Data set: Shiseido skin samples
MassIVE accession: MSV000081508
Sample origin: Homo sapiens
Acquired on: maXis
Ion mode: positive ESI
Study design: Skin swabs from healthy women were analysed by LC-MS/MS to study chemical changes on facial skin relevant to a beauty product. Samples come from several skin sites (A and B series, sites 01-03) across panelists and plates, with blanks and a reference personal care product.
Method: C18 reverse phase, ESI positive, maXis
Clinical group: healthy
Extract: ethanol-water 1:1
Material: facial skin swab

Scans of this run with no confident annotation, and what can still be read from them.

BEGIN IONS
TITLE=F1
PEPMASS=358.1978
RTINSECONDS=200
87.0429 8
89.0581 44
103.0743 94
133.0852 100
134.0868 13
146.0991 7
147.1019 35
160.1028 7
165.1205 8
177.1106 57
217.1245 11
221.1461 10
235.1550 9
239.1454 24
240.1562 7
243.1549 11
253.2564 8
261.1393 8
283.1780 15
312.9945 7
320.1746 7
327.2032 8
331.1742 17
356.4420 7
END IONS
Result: Fragments with one fitting formula: 89.0581 C4H9O2+, 87.0429 C4H7O2+. Commonly read as 89.0581 (polyethylene glycol unit), though other structures fit. No confident formula. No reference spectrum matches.

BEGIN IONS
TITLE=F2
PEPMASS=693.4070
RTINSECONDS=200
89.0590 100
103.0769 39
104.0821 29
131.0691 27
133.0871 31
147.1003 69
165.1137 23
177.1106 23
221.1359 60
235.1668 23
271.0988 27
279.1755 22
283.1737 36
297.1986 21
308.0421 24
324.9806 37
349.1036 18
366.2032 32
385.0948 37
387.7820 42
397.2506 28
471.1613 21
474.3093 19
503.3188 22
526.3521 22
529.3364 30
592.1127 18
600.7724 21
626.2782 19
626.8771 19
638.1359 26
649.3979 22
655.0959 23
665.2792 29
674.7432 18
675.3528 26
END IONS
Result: Fragments with one fitting formula: 104.0821 C3H10N3O+, 89.0590 C4H9O2+. Commonly read as 89.0590 (polyethylene glycol unit), though other structures fit. No confident formula. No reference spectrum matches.

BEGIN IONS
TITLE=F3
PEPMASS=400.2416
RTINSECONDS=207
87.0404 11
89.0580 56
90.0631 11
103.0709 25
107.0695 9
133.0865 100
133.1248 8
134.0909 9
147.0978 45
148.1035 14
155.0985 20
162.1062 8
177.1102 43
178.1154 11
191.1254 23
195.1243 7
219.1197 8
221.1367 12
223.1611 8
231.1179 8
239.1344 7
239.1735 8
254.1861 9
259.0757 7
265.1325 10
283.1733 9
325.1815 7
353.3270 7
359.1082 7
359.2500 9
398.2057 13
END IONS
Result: Fragments with one fitting formula: 107.0695 C4H11O3+, 89.0580 C4H9O2+. Commonly read as 89.0580 (polyethylene glycol unit), though other structures fit. No confident formula. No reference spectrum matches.

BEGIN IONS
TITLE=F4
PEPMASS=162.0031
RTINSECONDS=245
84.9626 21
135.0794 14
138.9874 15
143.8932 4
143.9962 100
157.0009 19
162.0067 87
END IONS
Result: Likely inorganic or metal-containing ion. A better scan would help confirm this. Confidence 0.72.

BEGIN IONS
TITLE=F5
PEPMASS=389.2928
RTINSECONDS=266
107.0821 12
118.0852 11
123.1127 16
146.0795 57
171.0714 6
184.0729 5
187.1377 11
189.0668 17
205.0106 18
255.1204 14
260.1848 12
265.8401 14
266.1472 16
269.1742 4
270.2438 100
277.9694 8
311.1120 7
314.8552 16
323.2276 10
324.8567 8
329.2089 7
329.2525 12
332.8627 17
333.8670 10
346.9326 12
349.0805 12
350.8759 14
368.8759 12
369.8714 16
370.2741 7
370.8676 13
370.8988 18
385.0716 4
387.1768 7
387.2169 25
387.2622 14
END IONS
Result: Fragments with one fitting formula: 146.0795 C6H12NO3+, 118.0852 C5H12NO2+. No confident formula. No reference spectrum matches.

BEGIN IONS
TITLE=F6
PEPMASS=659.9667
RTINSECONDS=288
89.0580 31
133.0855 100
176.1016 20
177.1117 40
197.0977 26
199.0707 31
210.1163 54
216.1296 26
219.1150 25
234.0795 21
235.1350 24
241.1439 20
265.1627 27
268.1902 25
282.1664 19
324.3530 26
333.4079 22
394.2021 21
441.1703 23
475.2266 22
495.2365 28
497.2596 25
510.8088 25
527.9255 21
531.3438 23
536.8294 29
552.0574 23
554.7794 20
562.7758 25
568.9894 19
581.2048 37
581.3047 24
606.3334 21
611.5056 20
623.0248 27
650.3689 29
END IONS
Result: Precursor loses C5H8O4 to 527.9255. Fragments with one fitting formula: 89.0580 C4H9O2+. Commonly read as 89.0580 (polyethylene glycol unit), though other structures fit. No confident formula. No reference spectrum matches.

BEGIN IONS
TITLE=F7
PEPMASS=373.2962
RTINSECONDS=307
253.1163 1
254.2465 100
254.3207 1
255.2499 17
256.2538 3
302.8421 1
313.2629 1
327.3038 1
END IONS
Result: Formula candidates: C22H37N4O+ 0.10. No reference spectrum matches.

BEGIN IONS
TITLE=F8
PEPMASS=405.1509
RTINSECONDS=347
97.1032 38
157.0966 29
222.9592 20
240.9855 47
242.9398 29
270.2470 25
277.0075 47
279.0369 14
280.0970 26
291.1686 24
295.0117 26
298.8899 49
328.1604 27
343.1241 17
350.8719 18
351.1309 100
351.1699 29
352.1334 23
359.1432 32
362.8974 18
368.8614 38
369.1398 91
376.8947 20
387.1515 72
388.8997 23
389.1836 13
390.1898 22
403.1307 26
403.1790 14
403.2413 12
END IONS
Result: Precursor loses CH2O2 to 359.1432. Fragments with one fitting formula: 97.1032 C7H13+. No confident formula. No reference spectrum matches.

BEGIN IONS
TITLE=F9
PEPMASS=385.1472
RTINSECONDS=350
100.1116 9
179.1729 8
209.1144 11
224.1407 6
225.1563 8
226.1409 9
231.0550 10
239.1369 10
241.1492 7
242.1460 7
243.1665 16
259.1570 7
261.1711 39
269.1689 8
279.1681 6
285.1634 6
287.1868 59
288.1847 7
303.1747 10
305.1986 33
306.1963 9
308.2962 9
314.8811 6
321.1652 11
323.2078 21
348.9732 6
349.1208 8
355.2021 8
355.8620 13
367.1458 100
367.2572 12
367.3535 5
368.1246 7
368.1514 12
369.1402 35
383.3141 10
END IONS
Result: Precursor loses C6H8O6 to 209.1144. Fragments with one fitting formula: 100.1116 C6H14N+. No confident formula. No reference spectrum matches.

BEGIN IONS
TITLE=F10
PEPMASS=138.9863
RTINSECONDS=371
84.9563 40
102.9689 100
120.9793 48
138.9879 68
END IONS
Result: Likely inorganic or metal-containing ion. A better scan would help confirm this. Confidence 0.65.

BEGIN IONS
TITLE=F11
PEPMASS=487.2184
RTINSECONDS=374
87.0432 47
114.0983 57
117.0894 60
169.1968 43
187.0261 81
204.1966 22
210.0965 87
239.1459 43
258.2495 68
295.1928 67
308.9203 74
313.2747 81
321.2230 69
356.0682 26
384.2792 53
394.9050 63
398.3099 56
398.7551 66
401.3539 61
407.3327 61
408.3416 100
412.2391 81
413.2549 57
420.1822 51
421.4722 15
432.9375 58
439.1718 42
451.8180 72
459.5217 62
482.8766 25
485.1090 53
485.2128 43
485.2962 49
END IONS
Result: Fragments with one fitting formula: 169.1968 C12H25+, 87.0432 C4H7O2+. No confident formula. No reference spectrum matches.

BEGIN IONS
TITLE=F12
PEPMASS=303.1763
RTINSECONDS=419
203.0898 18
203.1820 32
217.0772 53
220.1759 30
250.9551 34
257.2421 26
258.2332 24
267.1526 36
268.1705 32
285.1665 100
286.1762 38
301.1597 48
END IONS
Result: Precursor loses H2O to 285.1665. Formula candidates: C14H27N2O3S+ 0.26. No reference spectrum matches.

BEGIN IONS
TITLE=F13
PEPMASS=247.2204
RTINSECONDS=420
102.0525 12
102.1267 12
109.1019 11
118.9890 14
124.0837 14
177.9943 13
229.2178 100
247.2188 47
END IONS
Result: Fragments with one fitting formula: 109.1019 C8H13+, 102.1267 C6H16N+. No confident formula. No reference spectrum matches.

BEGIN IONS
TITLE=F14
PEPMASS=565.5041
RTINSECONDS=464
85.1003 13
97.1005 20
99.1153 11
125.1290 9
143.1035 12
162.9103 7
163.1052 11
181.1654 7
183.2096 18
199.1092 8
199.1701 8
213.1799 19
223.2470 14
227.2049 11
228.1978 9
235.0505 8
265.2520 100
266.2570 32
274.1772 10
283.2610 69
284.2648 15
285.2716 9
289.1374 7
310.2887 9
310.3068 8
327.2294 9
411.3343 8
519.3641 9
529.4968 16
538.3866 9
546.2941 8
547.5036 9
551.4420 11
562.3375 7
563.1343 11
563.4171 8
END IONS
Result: Fragments with one fitting formula: 99.1153 C7H15+, 97.1005 C7H13+, 85.1003 C6H13+. No confident formula. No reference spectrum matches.

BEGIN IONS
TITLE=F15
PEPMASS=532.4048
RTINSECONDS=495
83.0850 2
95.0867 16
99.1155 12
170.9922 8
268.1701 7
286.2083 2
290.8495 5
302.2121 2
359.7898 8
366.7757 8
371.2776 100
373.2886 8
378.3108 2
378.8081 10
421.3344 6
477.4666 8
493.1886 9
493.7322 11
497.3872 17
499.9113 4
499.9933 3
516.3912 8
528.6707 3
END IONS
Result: Fragments with one fitting formula: 99.1155 C7H15+, 95.0867 C7H11+. No confident formula. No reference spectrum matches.
